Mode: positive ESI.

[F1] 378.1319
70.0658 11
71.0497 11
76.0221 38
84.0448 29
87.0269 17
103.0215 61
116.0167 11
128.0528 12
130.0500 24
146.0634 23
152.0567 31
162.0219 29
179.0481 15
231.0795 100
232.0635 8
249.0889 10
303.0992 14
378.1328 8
Fragments with one fitting formula: 130.0500 C5H8NO3+, 84.0448 C4H6NO+, 71.0497 C4H7O+, 70.0658 C4H8N+. Possible markers: 84.0448 (glutamate or glutamine fragment). Ranked ion formulas (unconfirmed): C14H24N3O7S+ (90% of fragment height). RT = 0.6 min

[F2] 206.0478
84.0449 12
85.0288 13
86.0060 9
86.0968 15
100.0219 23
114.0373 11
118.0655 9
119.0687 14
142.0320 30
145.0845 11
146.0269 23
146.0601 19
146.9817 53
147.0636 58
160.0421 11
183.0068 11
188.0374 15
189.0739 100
The ion is C7H12NO4S+. A better scan would help confirm this. Some main peaks are unassigned, so the spectrum may be mixed. RT = 0.7 min

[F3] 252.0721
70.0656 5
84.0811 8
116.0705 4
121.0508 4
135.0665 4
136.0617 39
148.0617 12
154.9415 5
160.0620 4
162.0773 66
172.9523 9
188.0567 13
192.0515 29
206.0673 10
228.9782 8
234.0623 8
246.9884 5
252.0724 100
Tentatively 2-(9H-purin-6-ylamino)butanedioic acid, O=C(O)CC(Nc1ncnc2[nH]cnc12)C(=O)O (C9H9N5O4, [M+H]+). RT = 0.8 min.
Peak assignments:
- 252.0724 C9H10N5O4+ precursor
- 234.0623 C9H8N5O3+ loss of H2O
- 206.0673 C8H8N5O2+ loss of CH2O2
- 192.0515 C7H6N5O2+ loss of C2H4O2
- 188.0567 C8H6N5O+ loss of CH2O2 + H2O
- 162.0773 C7H8N5+ loss of C2H2O4
- 160.0620 C7H6N5+ loss of C2H4O4
- 135.0665 C6H7N4+
Candidates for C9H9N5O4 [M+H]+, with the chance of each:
- 2-(9H-purin-6-ylamino)butanedioic acid, O=C(O)CC(Nc1ncnc2[nH]cnc12)C(=O)O: 68%
- not listed: 32%

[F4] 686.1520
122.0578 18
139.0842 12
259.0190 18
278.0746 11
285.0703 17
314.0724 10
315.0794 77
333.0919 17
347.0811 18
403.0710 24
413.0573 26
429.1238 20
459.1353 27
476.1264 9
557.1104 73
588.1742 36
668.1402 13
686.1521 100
Precursor loses C5H7NO3 to 557.1104. RT = 1.4 min

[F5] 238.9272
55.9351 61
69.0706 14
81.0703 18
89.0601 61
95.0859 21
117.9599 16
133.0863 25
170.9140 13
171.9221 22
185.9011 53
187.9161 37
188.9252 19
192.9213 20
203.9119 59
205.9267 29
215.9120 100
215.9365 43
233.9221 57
Reads as inorganic or metal-containing ion. RT = 1.5 min

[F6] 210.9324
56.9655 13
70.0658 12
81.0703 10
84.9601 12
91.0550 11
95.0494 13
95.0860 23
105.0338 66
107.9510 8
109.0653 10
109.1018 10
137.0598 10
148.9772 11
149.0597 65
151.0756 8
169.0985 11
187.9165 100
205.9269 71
No annotation. RT = 1.7 min

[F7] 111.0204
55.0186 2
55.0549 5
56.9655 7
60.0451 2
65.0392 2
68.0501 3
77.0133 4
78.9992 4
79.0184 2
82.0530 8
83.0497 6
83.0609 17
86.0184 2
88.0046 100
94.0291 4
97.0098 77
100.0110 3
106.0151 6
Unknown. RT = 1.8 min

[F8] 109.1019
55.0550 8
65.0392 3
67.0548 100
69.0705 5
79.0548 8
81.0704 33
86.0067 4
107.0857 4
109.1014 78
Precursor loses C2H4 to 81.0704, C3H6 to 67.0548. Fragments with one fitting formula: 81.0704 C6H9+, 79.0548 C6H7+, 67.0548 C5H7+, 55.0550 C4H7+. RT = 2.3 min

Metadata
Organism or sample type: Golden Syrian hamster
Acquired on: Q Exactive Plus
Study design: Golden Syrian hamsters were infected with Leishmania donovani, some also given antibiotics (ABX), alongside naive controls. Liver, gut and spleen extracts were profiled by untargeted LC-MS to find metabolites perturbed by infection in each organ.
This injection: treatment: no antibiotics; material: liver; health: infected with Leishmania donovani; method: C8 column, positive mode, Q Exactive Plus
Dataset: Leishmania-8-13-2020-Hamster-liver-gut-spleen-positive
